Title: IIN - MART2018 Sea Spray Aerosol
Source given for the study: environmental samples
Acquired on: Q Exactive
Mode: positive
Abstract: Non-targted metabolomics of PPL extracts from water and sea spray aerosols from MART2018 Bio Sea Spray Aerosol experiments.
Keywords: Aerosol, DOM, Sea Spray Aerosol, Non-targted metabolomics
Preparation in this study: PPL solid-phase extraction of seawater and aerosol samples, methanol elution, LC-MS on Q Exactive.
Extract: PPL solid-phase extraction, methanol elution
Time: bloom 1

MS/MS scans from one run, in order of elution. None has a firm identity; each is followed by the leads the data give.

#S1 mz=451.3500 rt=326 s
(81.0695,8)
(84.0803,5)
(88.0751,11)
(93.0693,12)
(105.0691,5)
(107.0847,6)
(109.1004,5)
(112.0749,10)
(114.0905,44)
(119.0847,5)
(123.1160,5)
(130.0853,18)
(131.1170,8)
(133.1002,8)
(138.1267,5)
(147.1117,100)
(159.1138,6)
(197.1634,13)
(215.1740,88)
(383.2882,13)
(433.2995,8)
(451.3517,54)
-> Tentative composition C26H47N2O4+.
Peaks:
451.3517 C26H47N2O4+ precursor
383.2882 C21H39N2O4+
215.1740 C11H23N2O2+
197.1634 C11H21N2O+
147.1117 C6H15N2O2+
138.1267 C9H16N+
133.1002 C10H13+
131.1170 C6H15N2O+
130.0853 C6H12NO2+
123.1160 C9H15+
119.0847 C9H11+
114.0905 C6H12NO+
112.0749 C6H10NO+
109.1004 C8H13+
107.0847 C8H11+
105.0691 C8H9+
93.0693 C7H9+
88.0751 C4H10NO+
84.0803 C5H10N+
81.0695 C6H9+

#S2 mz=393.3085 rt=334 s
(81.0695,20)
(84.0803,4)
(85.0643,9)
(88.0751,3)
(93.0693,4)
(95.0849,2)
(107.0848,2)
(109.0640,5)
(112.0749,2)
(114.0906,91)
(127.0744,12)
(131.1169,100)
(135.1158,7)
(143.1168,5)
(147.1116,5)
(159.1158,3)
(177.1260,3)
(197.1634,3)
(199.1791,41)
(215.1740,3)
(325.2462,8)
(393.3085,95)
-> Ion C23H41N2O3+, likely [M+H]+ of C23H40N2O3; structure open.
Peaks:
393.3085 C23H41N2O3+ precursor
325.2462 C18H33N2O3+
199.1791 C11H23N2O+
147.1116 C6H15N2O2+
143.1168 C7H15N2O+
135.1158 C10H15+
131.1169 C6H15N2O+
127.0744 C7H11O2+
114.0906 C6H12NO+
109.0640 C7H9O+
85.0643 C5H9O+
81.0695 C6H9+

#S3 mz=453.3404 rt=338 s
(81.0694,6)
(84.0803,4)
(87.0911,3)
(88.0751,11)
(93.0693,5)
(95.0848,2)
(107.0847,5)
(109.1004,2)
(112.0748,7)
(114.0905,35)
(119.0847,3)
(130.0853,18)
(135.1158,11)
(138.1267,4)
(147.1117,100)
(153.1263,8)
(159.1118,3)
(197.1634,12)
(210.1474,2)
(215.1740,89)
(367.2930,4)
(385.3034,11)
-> Tentative composition C24H45N4O4+. This spectrum alone may not be enough to confirm it.
Peaks:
385.3034 C21H41N2O4+
215.1740 C11H23N2O2+
197.1634 C11H21N2O+
153.1263 C10H17O+
147.1117 C6H15N2O2+
135.1158 C10H15+
130.0853 C6H12NO2+
114.0905 C6H12NO+
112.0748 C6H10NO+
107.0847 C8H11+
93.0693 C7H9+
88.0751 C4H10NO+
81.0694 C6H9+
Chance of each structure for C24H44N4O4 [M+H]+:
O=C1CCCCCNC(=O)CCCCCNC(=O)CCCCCNC(=O)CCCCCN1, p=0.28
CC1CCCC(=O)NCCCCCC(=O)NCCCCCC(=O)NCCCCCC(=O)N1 (in silico), p=0.03
not listed, p=0.69

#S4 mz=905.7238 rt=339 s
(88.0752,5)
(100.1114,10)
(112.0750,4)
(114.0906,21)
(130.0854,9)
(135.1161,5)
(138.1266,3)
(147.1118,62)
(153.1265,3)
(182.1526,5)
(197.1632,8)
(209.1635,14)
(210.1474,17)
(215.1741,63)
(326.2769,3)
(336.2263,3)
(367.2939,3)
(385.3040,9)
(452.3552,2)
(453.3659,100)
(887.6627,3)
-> Possibly a dimer of the ion at 453.3659. Fragments with one fitting formula: 147.1118 C6H15N2O2+, 135.1161 C10H15+, 130.0854 C6H12NO2+, 114.0906 C6H12NO+, 100.1114 C6H14N+, 88.0752 C4H10NO+. Formula: undetermined. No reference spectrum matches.

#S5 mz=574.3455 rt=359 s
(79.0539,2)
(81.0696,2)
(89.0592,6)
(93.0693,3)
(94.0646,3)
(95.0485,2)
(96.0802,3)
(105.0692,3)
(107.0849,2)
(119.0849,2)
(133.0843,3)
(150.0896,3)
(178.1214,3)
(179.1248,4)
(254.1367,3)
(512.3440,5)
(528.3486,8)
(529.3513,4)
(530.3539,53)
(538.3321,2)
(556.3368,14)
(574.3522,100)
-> Fragments with one fitting formula: 105.0692 C8H9+, 96.0802 C6H10N+, 94.0646 C6H8N+, 93.0693 C7H9+, 89.0592 C4H9O2+. Candidate ion formulas, none certain: C31H48N3O7+, score 0.12. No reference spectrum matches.

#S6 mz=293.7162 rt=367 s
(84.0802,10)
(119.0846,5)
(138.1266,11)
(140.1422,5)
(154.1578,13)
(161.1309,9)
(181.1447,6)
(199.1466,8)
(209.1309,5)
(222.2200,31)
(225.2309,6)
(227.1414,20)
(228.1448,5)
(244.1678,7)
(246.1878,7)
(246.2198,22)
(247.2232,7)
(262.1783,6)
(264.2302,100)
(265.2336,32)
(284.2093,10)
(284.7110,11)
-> Fragments with one fitting formula: 84.0802 C5H10N+. Formula: undetermined. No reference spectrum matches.

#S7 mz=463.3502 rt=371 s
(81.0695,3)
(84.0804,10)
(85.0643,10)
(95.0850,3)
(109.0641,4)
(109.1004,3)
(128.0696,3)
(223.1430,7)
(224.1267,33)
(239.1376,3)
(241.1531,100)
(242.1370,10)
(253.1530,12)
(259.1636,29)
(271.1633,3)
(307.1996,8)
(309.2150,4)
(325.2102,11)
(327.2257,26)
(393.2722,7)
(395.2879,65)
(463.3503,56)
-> Precursor loses C5H8 to 395.2879. Candidate ion formulas, none certain: C27H47N2O4+, score 0.86. If right, neutral C27H46N2O4, [M+H]+. If C27H47N2O4+: fragments: 395.2879 C22H39N2O4+, 393.2722 C22H37N2O4+, 327.2257 C17H31N2O4+, 325.2102 C17H29N2O4+, 307.1996 C17H27N2O3+, 259.1636 C12H23N2O4+, 253.1530 C13H21N2O3+, 242.1370 C12H20NO4+, 241.1531 C12H21N2O3+, 224.1267 C12H18NO3+, 223.1430 C12H19N2O2+, 85.0643 C5H9O+, 84.0804 C5H10N+. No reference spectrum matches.

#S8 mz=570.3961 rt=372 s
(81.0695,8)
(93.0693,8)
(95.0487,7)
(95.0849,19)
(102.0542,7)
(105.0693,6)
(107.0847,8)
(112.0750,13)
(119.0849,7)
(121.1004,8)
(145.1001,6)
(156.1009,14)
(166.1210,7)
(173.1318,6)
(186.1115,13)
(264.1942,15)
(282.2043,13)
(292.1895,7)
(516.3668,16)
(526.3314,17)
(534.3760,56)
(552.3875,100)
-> Ion C31H56NO8+, likely [M+H]+ of C31H55NO8; structure open.
Peaks:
534.3760 C31H52NO6+
292.1895 C17H26NO3+
282.2043 C16H28NO3+
264.1942 C16H26NO2+
186.1115 C9H16NO3+
173.1318 C13H17+
166.1210 C10H16NO+
156.1009 C8H14NO2+
145.1001 C11H13+
121.1004 C9H13+
119.0849 C9H11+
112.0750 C6H10NO+
107.0847 C8H11+
105.0693 C8H9+
102.0542 C4H8NO2+
95.0849 C7H11+
95.0487 C6H7O+
93.0693 C7H9+
81.0695 C6H9+

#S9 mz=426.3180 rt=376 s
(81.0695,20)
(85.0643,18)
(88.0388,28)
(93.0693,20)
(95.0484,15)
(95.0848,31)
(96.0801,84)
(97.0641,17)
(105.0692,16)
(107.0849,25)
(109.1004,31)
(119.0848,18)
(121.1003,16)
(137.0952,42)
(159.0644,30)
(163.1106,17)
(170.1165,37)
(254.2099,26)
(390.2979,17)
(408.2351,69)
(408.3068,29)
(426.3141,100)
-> Precursor loses H2O to 408.3068, 2 H2O to 390.2979. Fragments with one fitting formula: 170.1165 C9H16NO2+, 163.1106 C11H15O+, 159.0644 C7H11O4+, 137.0952 C9H13O+, 121.1003 C9H13+, 119.0848 C9H11+, 109.1004 C8H13+, 107.0849 C8H11+, 105.0692 C8H9+, 97.0641 C6H9O+, 96.0801 C6H10N+, 95.0848 C7H11+, 95.0484 C6H7O+, 93.0693 C7H9+, 88.0388 C3H6NO2+, 85.0643 C5H9O+, 81.0695 C6H9+. Formula: undetermined. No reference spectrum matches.

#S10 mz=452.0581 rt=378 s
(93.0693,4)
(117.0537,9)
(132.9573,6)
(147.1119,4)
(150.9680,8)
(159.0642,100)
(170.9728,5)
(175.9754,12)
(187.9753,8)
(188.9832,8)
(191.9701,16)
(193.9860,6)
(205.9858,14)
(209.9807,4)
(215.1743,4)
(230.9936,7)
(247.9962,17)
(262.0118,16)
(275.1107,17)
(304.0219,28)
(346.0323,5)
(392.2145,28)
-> Fragments with one fitting formula: 159.0642 C7H11O4+, 117.0537 C5H9O3+. Formula: undetermined. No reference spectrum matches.

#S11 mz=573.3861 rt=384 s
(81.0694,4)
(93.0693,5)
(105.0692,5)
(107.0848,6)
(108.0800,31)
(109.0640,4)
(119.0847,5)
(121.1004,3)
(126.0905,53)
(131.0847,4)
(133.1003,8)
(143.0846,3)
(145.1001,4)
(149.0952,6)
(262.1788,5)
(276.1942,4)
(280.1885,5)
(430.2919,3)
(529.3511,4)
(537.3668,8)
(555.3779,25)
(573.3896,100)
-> Fragments with one fitting formula: 149.0952 C10H13O+, 145.1001 C11H13+, 143.0846 C11H11+, 133.1003 C10H13+, 131.0847 C10H11+, 126.0905 C7H12NO+, 121.1004 C9H13+, 119.0847 C9H11+, 109.0640 C7H9O+, 108.0800 C7H10N+, 107.0848 C8H11+, 105.0692 C8H9+, 93.0693 C7H9+, 81.0694 C6H9+. Formula: undetermined. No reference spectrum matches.

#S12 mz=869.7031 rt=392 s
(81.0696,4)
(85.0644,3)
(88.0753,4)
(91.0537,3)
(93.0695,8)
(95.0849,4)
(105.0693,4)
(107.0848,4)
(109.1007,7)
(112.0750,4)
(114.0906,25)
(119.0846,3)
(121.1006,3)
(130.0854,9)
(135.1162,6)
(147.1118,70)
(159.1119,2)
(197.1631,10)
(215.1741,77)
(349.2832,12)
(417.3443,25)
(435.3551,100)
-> Possibly a dimer of the ion at 435.3551. Fragments with one fitting formula: 147.1118 C6H15N2O2+, 135.1162 C10H15+, 130.0854 C6H12NO2+, 114.0906 C6H12NO+, 109.1007 C8H13+, 93.0695 C7H9+. Formula: undetermined. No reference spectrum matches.

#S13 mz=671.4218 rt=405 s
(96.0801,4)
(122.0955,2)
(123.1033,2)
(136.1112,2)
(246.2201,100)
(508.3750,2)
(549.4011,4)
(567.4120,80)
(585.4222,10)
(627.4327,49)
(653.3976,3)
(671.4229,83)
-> Precursor loses CO2 to 627.4327, C3H2O3 to 585.4222. Candidate ion formulas, none certain: C38H59N2O8+, score 0.26. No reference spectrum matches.

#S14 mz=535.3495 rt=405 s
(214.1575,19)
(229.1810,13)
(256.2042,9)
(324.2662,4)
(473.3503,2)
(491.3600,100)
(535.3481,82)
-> Tentative composition C33H47N2O4+.
Peaks:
535.3481 C33H47N2O4+ precursor
491.3600 C32H47N2O2+
324.2662 C23H34N+
256.2042 C18H26N+
229.1810 C16H23N+•
214.1575 C15H20N+

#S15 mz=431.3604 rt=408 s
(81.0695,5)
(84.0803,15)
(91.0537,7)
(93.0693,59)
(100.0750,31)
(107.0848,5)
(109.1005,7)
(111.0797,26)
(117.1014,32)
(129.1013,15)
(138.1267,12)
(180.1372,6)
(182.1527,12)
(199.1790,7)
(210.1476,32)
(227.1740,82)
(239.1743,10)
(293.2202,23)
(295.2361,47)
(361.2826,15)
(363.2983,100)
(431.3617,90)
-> Tentative composition C27H47N2O2+. This scan alone may not settle the call.
Peaks:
431.3617 C27H47N2O2+ precursor
363.2983 C22H39N2O2+
361.2826 C22H37N2O2+
295.2361 C17H31N2O2+
293.2202 C17H29N2O2+
239.1743 C13H23N2O2+
227.1740 C12H23N2O2+
210.1476 C12H20NO2+
199.1790 C11H23N2O+
182.1527 C11H20NO+
180.1372 C11H18NO+
138.1267 C9H16N+
129.1013 C6H13N2O+
117.1014 C5H13N2O+
111.0797 C7H11O+
109.1005 C8H13+
107.0848 C8H11+
100.0750 C5H10NO+
93.0693 C7H9+
91.0537 C7H7+
84.0803 C5H10N+
81.0695 C6H9+
